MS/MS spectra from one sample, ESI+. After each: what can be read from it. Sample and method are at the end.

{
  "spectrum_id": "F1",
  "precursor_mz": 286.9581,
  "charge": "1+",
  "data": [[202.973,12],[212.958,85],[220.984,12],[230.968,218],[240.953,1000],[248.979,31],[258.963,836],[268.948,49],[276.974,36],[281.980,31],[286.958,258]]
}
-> Likely inorganic or metal-containing ion. Estimated probability 0.80. tR 32 s.

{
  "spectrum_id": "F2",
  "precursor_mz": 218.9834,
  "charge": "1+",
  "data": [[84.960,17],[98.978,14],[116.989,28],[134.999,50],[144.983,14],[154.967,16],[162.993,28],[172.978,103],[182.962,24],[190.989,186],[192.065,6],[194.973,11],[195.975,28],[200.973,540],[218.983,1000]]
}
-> Likely inorganic or metal-containing ion. A better scan would help confirm this. Estimated probability 0.78. tR 32 s.

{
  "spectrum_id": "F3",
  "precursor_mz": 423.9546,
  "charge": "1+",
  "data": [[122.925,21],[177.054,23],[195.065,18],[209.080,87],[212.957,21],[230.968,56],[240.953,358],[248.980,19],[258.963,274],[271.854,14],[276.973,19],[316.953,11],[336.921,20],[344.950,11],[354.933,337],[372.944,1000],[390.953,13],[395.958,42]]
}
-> Likely inorganic or metal-containing ion. Estimated probability 0.80. tR 32 s.

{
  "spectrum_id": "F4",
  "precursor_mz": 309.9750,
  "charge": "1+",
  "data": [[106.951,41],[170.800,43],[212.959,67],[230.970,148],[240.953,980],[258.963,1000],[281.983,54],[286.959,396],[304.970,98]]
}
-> Likely inorganic or metal-containing ion. Estimated probability 0.80. tR 33 s.

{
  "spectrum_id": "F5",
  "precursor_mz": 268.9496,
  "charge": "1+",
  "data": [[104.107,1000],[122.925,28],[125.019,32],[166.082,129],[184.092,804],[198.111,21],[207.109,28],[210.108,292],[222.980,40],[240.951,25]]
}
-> Likely inorganic or metal-containing ion. A better scan would help confirm this. Estimated probability 0.78. tR 33 s.

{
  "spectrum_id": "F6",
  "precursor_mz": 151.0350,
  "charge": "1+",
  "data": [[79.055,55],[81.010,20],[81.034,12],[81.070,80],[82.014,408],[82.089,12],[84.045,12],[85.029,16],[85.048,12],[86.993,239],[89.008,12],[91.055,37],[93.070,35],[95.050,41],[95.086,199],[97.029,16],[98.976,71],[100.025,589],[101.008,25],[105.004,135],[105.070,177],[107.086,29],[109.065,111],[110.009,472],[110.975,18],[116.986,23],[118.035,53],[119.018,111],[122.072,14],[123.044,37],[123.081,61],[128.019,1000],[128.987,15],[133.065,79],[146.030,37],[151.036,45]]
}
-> Likely magnesium adduct ion: MgC5H7N2O2+. Estimated probability 0.79. tR 35 s.

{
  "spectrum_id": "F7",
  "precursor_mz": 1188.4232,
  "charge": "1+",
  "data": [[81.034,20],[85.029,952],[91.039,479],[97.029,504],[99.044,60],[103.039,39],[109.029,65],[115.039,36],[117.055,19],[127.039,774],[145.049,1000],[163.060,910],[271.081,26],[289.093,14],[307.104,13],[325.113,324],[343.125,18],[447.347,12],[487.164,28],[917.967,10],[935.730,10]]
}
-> By mass alone: 163.060 C6H11O5+, 145.049 C6H9O4+, 127.039 C6H7O3+, 109.029 C6H5O2+, 99.044 C5H7O2+, 97.029 C5H5O2+, 91.039 C3H7O3+, 85.029 C4H5O2+. tR 38 s.

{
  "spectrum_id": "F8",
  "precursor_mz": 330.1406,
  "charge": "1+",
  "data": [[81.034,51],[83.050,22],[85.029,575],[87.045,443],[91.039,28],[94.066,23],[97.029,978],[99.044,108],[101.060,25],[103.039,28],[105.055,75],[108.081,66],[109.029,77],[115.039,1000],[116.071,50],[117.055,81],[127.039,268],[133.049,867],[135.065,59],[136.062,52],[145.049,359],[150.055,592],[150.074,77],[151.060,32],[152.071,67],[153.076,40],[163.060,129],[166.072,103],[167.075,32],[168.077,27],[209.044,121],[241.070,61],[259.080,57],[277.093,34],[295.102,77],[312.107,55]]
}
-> By mass alone: 166.072 C6H8N5O+, 163.060 C6H11O5+, 152.071 C8H10NO2+, 145.049 C6H9O4+, 136.062 C5H6N5+, 135.065 C5H11O4+, 133.049 C5H9O4+, 127.039 C6H7O3+, 117.055 C5H9O3+, 115.039 C5H7O3+, 109.029 C6H5O2+, 108.081 C7H10N+, 105.055 C4H9O3+, 99.044 C5H7O2+, 97.029 C5H5O2+, 87.045 C4H7O2+, 85.029 C4H5O2+, 81.034 C5H5O+. Candidate ion formulas, none certain: C12H20N5O6+, score 0.48. tR 38 s.

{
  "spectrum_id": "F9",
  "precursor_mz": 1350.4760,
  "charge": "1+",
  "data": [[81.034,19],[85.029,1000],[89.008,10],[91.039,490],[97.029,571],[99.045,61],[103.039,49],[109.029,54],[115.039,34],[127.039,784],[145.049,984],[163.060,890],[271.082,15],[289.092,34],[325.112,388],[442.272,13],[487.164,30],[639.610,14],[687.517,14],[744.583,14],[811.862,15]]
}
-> By mass alone: 163.060 C6H11O5+, 145.049 C6H9O4+, 127.039 C6H7O3+, 109.029 C6H5O2+, 97.029 C5H5O2+, 91.039 C3H7O3+, 85.029 C4H5O2+. tR 39 s.

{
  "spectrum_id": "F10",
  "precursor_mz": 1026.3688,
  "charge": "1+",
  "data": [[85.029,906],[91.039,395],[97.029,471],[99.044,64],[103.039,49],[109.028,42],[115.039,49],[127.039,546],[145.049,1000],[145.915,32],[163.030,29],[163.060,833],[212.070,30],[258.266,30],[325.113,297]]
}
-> By mass alone: 145.049 C6H9O4+, 127.039 C6H7O3+, 99.044 C5H7O2+, 97.029 C5H5O2+, 91.039 C3H7O3+, 85.029 C4H5O2+. tR 39 s.

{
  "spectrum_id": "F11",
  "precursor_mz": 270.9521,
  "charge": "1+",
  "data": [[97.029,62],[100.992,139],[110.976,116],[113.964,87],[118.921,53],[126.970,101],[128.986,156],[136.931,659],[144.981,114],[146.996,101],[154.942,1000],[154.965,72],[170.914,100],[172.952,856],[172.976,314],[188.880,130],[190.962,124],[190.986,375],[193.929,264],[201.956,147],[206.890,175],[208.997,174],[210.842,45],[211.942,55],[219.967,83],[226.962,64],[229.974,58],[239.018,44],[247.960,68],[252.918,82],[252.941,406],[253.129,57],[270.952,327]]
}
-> Likely inorganic or metal-containing ion. Estimated probability 0.80. tR 44 s.

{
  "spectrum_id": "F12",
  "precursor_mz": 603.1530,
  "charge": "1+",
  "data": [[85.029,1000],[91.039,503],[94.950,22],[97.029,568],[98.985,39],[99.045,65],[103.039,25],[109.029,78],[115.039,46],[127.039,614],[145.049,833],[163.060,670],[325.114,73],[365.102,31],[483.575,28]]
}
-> Candidate ion formulas, none certain: C23H32NaO17+, score 0.60. Top candidate: [M+Na]+ of C23H32O17. If C23H32NaO17+: peaks explained: 325.114 C12H21O10+, 163.060 C6H11O5+, 145.049 C6H9O4+, 127.039 C6H7O3+, 115.039 C5H7O3+, 109.029 C6H5O2+, 99.045 C5H7O2+, 97.029 C5H5O2+, 91.039 C3H7O3+, 85.029 C4H5O2+. tR 44 s.

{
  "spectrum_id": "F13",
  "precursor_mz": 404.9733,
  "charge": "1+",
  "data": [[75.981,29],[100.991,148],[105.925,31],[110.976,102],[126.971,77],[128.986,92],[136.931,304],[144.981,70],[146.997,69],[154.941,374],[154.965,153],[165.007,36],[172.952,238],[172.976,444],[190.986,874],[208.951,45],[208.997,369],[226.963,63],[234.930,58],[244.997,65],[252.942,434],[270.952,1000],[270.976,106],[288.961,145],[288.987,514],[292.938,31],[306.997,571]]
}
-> Likely inorganic or metal-containing ion. Estimated probability 0.80. tR 45 s.

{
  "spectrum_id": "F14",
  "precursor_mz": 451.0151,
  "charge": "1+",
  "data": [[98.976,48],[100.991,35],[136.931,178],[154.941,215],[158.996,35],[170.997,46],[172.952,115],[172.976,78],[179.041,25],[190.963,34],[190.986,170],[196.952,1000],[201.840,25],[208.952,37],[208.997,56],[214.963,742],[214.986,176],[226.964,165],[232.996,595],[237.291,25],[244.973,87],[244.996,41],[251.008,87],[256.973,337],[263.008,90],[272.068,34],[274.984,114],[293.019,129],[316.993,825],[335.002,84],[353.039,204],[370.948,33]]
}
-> Neutral losses: H3PO4 to 353.039, C6H8O6 to 274.984. tR 45 s.

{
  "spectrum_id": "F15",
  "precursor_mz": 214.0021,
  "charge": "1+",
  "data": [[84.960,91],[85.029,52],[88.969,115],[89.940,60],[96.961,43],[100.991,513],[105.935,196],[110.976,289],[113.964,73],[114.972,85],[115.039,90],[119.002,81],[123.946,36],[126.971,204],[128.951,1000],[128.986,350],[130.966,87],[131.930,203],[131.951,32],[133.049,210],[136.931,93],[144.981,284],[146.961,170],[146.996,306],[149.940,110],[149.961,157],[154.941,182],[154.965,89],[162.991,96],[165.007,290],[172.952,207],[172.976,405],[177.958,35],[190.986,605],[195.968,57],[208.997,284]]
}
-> Likely inorganic or metal-containing ion. Estimated probability 0.80. tR 46 s.

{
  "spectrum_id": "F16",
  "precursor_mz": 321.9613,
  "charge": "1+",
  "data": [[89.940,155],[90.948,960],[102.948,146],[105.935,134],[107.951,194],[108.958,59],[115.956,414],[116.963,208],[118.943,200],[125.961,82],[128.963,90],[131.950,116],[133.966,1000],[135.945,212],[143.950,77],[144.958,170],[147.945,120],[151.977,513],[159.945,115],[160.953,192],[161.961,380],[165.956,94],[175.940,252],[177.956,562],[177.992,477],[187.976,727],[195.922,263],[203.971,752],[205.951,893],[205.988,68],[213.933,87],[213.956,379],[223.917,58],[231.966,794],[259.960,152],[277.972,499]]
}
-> Likely inorganic or metal-containing ion. Estimated probability 0.80. tR 46 s.

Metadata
Species: Stachytarpheta cayennensis
MS platform: Q Exactive
Run details: extract: methanol-water (4:1); material: plant; method: C18 reverse phase, positive mode, Q Exactive; latitude and longitude as deposited: 21.62 N, 158.01 W
Dataset: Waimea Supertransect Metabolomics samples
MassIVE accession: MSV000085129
